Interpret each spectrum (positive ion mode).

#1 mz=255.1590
+++, above 50% of base peak: 105.0336 [C7H5O+], 209.0964, 219.1383 [C14H19O2+], 237.1488 [C14H21O3+]
++, 15-50%: 81.0701 [C6H9+], 93.0700 [C7H9+], 95.0856 [C7H11+], 119.0857 [C9H11+], 131.0857 [C10H11+], 133.1013 [C10H13+], 159.1171 [C12H15+], 173.1328 [C13H17+], 191.1433 [C13H19O+], 201.1276 [C14H17O+]
Interpretation: The ion is C14H23O4+. tR 154 s.

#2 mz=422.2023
+++, above 50% of base peak: 133.1013 [C10H13+], 170.0603 [C11H8NO+], 193.1226 [C12H17O2+], 211.1332 [C12H19O3+]
++, 15-50%: 93.0700 [C7H9+], 95.0857 [C7H11+], 109.1013 [C8H13+], 123.0806 [C8H11O+], 141.0184 [C6H5O4+], 147.1170 [C11H15+], 151.1120 [C10H15O+], 169.1225 [C10H17O2+], 175.1120 [C12H15O+], 229.1439 [C12H21O4+]
Interpretation: Best ion formula, uncertain: C18H32NO10+. tR 149 s.

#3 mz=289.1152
+++, above 50% of base peak: 289.1156 [C13H18N2NaO4+ precursor]
++, 15-50%: 171.1170, 189.1276, 201.1000 [C10H14N2NaO+], 217.1227, 235.1330
+, below 15%: 84.0810 [C5H10N+], 105.0700 [C8H9+], 143.0705 [C7H11O3+], 147.1171 [C11H15+], 157.1013 [C12H13+], 193.1225 [C12H17O2+], 199.1119, 253.1434
Interpretation: Best ion formula, uncertain: C13H18N2NaO4+. This ion alone may not settle the call. tR 149 s.

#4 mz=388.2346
+++, above 50% of base peak: 177.0912 [C11H13O2+], 388.2333 [C19H34NO7+ precursor]
++, 15-50%: 85.0286 [C4H5O2+], 121.1013 [C9H13+], 149.0963 [C10H13O+], 167.1068 [C10H15O2+], 175.1483 [C13H19+]
+, below 15%: 60.0813 [C3H10N+], 119.0856 [C9H11+], 133.0649 [C9H9O+], 133.1013 [C10H13+], 135.1169 [C10H15+], 195.1016 [C11H15O3+], 293.1380 [C16H21O5+]
Interpretation: Tentatively the lipid CAR 12:2;O3 (C19H33NO7, [M+H]+). tR 154 s.

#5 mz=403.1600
+++, above 50% of base peak: 227.1262 [C10H20NaO4+]
++, 15-50%: 133.1013 [C10H13+], 149.0965 [C10H13O+], 191.1431 [C13H19O+], 209.1538 [C13H21O2+], 227.1617 [C11H24NaO3+]
+, below 15%: 85.0286 [C4H5O2+], 141.0186 [C6H5O4+], 145.1015 [C11H13+], 147.1171 [C11H15+], 153.0912 [C9H13O2+], 173.1328 [C13H17+], 191.1069 [C12H15O2+], 403.1580 [C16H28NaO10+ precursor]
Interpretation: Best ion formula, uncertain: C16H28NaO10+. tR 149 s.

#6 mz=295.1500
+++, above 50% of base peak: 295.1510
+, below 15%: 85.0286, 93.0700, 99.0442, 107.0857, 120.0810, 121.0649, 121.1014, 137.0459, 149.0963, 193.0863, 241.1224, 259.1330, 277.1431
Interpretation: Low-mass fragments fit 137.0459 C5H5N4O+, 121.1014 C9H13+, 107.0857 C8H11+, 99.0442 C5H7O2+, 93.0700 C7H9+, 85.0286 C4H5O2+. tR 149 s.

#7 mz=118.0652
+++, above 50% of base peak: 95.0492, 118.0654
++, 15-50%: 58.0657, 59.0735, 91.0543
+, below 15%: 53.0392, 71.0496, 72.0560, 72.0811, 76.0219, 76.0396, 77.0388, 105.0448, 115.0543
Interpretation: The ion is C8H8N+. tR 150 s.

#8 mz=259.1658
+++, above 50% of base peak: 130.0500 [C5H8NO3+]
++, 15-50%: 84.0446 [C4H6NO+], 95.0856 [C7H11+], 129.0659 [C5H9N2O2+], 147.0765 [C5H11N2O3+]
+, below 15%: 83.0606 [C4H7N2+], 86.0966 [C5H12N+], 101.0710 [C4H9N2O+], 113.0962 [C7H13O+], 130.1227 [C7H16NO+], 144.0658 [C6H10NO3+], 154.1227 [C9H16NO+], 196.1332 [C11H18NO2+], 214.1443 [C11H20NO3+]
Interpretation: [M+H]+ of C12H22N2O4; a weak lead is 4-methylhexanoylglutamine, CCC(C)CCC(=O)NC(CCC(N)=O)C(=O)O or something close to it. Likely class: Carboxylic acids and derivatives. tR 150 s.
Structure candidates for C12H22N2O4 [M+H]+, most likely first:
  Gln-C7:0, CCCCCCC(=O)NC(CCC(N)=O)C(=O)O: 0.30
  4-methylhexanoylglutamine, CCC(C)CCC(=O)NC(CCC(N)=O)C(=O)O: 0.14
  CC(C)CCCC(=O)NC(CCC(N)=O)C(=O)O (in silico): 0.04
  not listed: 0.52

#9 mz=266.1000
+++, above 50% of base peak: 134.0965 [C9H12N+]
++, 15-50%: 130.0500 [C5H8NO3+], 161.1076, 162.0915 [C10H12NO+], 191.0704 [C11H11O3+], 197.1285, 239.1392
+, below 15%: 84.0446 [C4H6NO+], 91.0543 [C7H7+], 129.0657, 136.0758 [C8H10NO+], 151.0755 [C9H11O2+], 179.1183, 225.1237
Interpretation: Best ion formula, uncertain: C11H17NNaO5+. This ion alone may not settle the call. tR 154 s.

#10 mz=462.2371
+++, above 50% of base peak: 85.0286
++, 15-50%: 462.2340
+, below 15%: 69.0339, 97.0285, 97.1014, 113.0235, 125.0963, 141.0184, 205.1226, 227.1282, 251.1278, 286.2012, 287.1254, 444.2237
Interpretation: Low-mass fragments fit 113.0235 C5H5O3+, 97.1014 C7H13+, 85.0286 C4H5O2+. Candidate ion formulas, none certain: C27H32N3O4+, score 0.09. tR 152 s.

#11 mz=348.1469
+++, above 50% of base peak: 107.0856 [C8H11+], 122.0271 [C3H8NO2S+], 130.0500 [C5H8NO3+]
++, 15-50%: 85.0286 [C4H5O2+], 93.0700 [C7H9+], 135.1169 [C10H15+], 145.1013 [C11H13+], 149.0963 [C10H13O+], 153.1277 [C10H17O+], 162.0222 [C5H8NO3S+], 191.1068 [C12H15O2+], 227.1282 [C12H19O4+], 312.1255 [C15H22NO4S+], 348.1462 [C15H26NO6S+ precursor]
Interpretation: Best ion formula, uncertain: C15H26NO6S+. This scan alone may not settle the call. tR 149 s.

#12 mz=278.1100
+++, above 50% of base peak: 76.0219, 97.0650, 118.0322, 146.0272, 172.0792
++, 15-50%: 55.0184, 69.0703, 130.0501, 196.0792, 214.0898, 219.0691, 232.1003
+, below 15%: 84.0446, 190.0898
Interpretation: Low-mass fragments fit 130.0501 C5H8NO3+, 97.0650 C6H9O+, 84.0446 C4H6NO+, 69.0703 C5H9+, 55.0184 C3H3O+. tR 151 s.

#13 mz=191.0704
+++, above 50% of base peak: 163.0756 [C10H11O2+], 191.0704 [C11H11O3+ precursor]
++, 15-50%: 131.0857, 145.1013, 173.0963
+, below 15%: 91.0544 [C7H7+], 105.0701 [C8H9+], 107.0492 [C7H7O+], 133.0650 [C9H9O+], 133.1013, 148.0520 [C9H8O2+•], 155.0858, 163.1120, 176.0470 [C10H8O3+•]
Interpretation: [M+H-H2O]+ of C11H12O4; a weak lead is 3,4-Dimethoxycinnamic acid, COc1ccc(C=CC(=O)O)cc1OC or something close to it. tR 150 s.
Structure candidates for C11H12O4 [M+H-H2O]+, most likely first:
  3,4-Dimethoxycinnamic acid, COc1ccc(C=CC(=O)O)cc1OC: 0.44
  3,5-Dimethoxycinnamic acid, COc1cc(C=CC(=O)O)cc(OC)c1: 0.03
  not listed: 0.53

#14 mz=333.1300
+++, above 50% of base peak: 133.1013 [C10H13+]
++, 15-50%: 91.0544 [C7H7+], 93.0700 [C7H9+], 105.0700 [C8H9+], 119.0856 [C9H11+], 122.0271, 130.0501, 131.0857 [C10H11+], 137.0599 [C8H9O2+], 145.1013 [C11H13+], 147.1170 [C11H15+], 151.1120 [C10H15O+], 193.1225 [C12H17O2+], 315.1254
Interpretation: Best ion formula, uncertain: C16H22NaO6+. This ion alone may not settle the call. tR 148 s.

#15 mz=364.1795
+++, above 50% of base peak: 126.0221 [C2H8NO3S+], 137.0599 [C8H9O2+], 225.1489 [C13H21O3+], 244.1004 [C11H18NO3S+]
++, 15-50%: 81.0701 [C6H9+], 93.0701 [C7H9+], 95.0857 [C7H11+], 107.0858 [C8H11+], 109.1014 [C8H13+], 122.0272 [C3H8NO2S+], 133.1014 [C10H13+], 135.1170 [C10H15+], 141.1023, 153.1277 [C10H17O+]
Interpretation: C16H30NO6S+; most likely C16H29NO6S as [M+H]+. No structure assigned. This scan alone may not settle the call. tR 152 s.

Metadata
Organism: Homo sapiens
MS platform: Q Exactive
Study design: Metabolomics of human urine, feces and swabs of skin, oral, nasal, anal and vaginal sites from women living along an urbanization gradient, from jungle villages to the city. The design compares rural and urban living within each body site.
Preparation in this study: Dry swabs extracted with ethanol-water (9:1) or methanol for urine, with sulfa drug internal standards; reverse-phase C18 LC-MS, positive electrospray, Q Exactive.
Sample metadata: extract: methanol; clinical group: healthy; method: C18 positive ESI, Q Exactive; material: urine
Study: Amerindians UrbanizationGradient
Keywords: feces, urine, skin, urban
Repository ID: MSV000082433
